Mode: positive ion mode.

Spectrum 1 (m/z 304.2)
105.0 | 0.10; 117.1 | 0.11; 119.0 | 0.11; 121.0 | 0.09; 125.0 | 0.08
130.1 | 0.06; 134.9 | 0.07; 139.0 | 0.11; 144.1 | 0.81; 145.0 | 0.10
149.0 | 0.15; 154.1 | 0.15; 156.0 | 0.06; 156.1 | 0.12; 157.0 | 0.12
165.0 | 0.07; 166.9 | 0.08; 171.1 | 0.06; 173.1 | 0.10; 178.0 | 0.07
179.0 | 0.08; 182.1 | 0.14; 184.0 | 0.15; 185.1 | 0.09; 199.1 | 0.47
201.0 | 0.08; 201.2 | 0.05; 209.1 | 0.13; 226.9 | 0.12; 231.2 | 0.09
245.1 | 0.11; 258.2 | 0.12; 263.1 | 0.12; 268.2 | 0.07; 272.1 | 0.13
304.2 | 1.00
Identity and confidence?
Tentative composition C19H23NNaO+. Another ion of the same compound would help confirm this. Observed at 128 s.

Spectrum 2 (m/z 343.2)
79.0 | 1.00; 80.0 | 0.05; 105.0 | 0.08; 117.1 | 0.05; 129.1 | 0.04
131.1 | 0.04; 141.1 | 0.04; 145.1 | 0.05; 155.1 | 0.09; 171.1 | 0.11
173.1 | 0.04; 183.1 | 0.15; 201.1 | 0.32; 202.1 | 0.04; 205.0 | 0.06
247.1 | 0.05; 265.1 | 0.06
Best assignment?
Ion formula C20H23O5+; adduct and structure open. A better scan would help confirm this. Observed at 139 s.

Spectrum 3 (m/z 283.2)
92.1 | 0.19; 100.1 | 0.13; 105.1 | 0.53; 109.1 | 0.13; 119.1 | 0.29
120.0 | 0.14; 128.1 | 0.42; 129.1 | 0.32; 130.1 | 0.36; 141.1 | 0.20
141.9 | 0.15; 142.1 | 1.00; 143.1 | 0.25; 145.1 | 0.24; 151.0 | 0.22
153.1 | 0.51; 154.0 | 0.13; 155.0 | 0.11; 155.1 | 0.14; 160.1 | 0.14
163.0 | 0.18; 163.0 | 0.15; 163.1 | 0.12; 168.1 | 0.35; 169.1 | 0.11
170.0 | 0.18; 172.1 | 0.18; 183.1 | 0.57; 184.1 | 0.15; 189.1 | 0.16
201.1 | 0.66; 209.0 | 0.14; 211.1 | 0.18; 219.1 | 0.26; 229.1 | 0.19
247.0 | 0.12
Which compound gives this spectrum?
Ion formula C15H23O5+; adduct and structure open. Observed at 140 s.

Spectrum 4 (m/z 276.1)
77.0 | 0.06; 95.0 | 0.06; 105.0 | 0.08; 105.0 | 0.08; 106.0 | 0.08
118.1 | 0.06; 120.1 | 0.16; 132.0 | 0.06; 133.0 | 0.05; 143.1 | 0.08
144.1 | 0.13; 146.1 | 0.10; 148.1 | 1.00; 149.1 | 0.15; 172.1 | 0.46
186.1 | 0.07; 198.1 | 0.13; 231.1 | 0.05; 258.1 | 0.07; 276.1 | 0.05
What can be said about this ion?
Tentative composition C15H18NO4+. (p = 0.59). Observed at 152 s.

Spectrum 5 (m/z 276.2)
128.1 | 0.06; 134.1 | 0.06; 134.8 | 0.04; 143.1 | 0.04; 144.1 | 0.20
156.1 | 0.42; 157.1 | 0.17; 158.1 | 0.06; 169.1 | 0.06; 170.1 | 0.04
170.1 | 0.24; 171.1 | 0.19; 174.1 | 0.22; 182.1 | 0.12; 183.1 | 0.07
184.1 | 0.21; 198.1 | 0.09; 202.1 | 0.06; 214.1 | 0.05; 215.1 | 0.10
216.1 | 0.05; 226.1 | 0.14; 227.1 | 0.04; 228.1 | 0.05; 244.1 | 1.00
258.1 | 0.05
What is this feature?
C16H22NO3+; most likely C16H21NO3 as [M+H]+. No structure assigned. (p = 0.83). Observed at 166 s.

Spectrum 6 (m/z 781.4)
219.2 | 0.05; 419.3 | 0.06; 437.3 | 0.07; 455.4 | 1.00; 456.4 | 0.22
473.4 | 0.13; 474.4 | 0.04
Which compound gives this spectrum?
Tentative composition C41H65O14+. (p = 0.61). Observed at 174 s.

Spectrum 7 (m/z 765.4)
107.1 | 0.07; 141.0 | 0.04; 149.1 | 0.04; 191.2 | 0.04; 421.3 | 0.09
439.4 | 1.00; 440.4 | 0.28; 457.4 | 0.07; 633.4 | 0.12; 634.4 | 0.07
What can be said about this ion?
C41H65O13+; most likely C41H64O13 as [M+H]+. No structure assigned. Class: Prenol lipids. (p = 0.86). Observed at 191 s.

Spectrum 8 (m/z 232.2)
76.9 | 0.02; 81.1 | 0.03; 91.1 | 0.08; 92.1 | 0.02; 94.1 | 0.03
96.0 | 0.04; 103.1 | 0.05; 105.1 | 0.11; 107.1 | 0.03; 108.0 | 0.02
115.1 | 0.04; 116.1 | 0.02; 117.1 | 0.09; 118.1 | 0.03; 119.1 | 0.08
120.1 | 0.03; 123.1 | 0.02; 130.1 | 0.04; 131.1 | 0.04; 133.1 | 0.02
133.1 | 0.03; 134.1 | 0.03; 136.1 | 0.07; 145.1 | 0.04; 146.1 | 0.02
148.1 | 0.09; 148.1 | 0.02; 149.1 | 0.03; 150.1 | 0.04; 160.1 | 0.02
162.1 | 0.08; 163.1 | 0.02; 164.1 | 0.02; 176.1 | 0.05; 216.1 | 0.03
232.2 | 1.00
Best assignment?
Tentative composition C15H22NO+. (p = 0.60). Observed at 205 s.

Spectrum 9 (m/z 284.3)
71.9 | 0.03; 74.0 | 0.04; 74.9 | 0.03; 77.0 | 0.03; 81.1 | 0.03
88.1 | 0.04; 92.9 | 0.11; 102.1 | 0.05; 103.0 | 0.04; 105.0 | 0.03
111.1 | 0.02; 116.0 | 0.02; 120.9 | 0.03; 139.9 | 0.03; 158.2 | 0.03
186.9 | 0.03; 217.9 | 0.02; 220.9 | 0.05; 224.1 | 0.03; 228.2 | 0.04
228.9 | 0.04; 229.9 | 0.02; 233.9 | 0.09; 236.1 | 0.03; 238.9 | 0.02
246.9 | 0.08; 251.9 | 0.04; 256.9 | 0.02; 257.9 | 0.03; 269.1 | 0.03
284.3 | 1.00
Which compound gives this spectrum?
Tentative composition C18H38NO+. Observed at 295 s.

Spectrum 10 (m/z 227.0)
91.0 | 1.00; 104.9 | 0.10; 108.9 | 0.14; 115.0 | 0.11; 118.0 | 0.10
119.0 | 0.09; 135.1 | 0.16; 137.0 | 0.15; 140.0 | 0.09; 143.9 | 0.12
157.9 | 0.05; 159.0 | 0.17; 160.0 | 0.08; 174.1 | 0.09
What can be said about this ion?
Reads as salt cluster ion (C3HO4F3Na3+). A better scan would help confirm this. (p = 0.94). Observed at 445 s.

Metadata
Mass spectrometer: Maxis II HD Bruker q-TOF
Preparation in this study: Pooled natural product standards from 96-well plates; single LC method for both polarities; Maxis II HD Bruker q-TOF, positive ESI, data-dependent MS/MS.
Run type: standard
Data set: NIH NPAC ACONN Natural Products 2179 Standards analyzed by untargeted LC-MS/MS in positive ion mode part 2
